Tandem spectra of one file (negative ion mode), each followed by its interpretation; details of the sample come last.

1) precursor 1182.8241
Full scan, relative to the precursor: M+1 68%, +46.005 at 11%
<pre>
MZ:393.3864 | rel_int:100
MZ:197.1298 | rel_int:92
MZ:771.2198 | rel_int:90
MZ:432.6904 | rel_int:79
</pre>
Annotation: Tentative composition C62H108N11O11-. This ion alone may not settle the call. (p = 0.66). Observed at 993 s.
Annotated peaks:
197.1298 = C10H17N2O2-
393.3864 = C25H49N2O-

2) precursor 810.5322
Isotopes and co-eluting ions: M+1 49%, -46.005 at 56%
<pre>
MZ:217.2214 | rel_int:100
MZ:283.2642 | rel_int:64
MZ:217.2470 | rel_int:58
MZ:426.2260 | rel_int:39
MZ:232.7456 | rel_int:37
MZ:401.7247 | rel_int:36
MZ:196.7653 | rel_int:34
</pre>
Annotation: Tentative composition C44H77NO10P-. This scan alone may not settle the call. Some main peaks are unassigned, so the spectrum may be mixed. Observed at 993 s.

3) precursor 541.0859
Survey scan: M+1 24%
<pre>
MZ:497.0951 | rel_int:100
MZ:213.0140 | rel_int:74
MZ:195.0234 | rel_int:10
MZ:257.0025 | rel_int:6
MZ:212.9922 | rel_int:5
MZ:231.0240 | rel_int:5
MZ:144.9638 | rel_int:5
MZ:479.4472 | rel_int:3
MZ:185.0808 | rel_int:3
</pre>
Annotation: Formula candidates: C30H16F3N2O3S-, score 0.22. Observed at 994 s.

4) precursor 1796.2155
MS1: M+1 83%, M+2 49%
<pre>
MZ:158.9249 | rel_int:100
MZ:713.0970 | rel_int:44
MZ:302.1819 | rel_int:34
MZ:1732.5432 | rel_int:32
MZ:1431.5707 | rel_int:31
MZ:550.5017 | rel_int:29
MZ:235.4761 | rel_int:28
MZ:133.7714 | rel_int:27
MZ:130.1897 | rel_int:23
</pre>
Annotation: Tentative composition C94H177N2O25P2-. Some main peaks are unassigned, so the spectrum may be mixed. Observed at 996 s.

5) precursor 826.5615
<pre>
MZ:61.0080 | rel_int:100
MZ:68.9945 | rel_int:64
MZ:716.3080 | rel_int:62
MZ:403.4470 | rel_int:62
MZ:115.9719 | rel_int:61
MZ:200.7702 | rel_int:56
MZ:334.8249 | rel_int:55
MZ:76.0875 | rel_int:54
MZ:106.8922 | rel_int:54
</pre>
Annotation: Tentative composition C45H81NO10P-. Some main peaks are unassigned, so the spectrum may be mixed. Observed at 998 s.

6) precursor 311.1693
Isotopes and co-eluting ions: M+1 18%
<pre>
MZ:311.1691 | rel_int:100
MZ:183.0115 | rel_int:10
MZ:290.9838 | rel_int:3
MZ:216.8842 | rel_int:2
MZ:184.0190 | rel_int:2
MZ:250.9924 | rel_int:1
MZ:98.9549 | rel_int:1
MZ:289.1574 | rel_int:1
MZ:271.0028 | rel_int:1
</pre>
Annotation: The ion is C17H27O3S-. Observed at 1001 s.

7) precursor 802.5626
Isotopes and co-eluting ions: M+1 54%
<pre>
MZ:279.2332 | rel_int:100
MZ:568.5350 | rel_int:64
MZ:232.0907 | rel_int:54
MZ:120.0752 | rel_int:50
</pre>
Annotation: Likely the lipid PC 34:2 (C42H80NO8P, [M+HCOO]-). (p = 0.81). Observed at 1008 s.
Annotated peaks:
279.2332 = C18H31O2-
568.5350 = C35H70NO4-

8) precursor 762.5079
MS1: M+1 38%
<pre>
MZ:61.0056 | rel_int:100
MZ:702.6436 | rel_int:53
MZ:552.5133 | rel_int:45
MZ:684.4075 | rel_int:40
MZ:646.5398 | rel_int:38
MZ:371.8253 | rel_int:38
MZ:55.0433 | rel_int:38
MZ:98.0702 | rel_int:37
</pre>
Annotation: Tentative composition C43H73NO8P-. Some main peaks are unassigned, so the spectrum may be mixed. Observed at 1013 s.

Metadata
Species: Mus musculus
MS platform: Thermo Q Exactive HF-X Orbitrap
Sample metadata: material: liver; extract: water/methanol/MTBE liquid-liquid partition; strain: C57BL/6J; genotype: wild type; method: reversed phase C18 lipidomics, positive/negative switching; chromatography: Reversed phase; Acquity BEH C18 (100 x 2.1mm, 1.7um)
Study: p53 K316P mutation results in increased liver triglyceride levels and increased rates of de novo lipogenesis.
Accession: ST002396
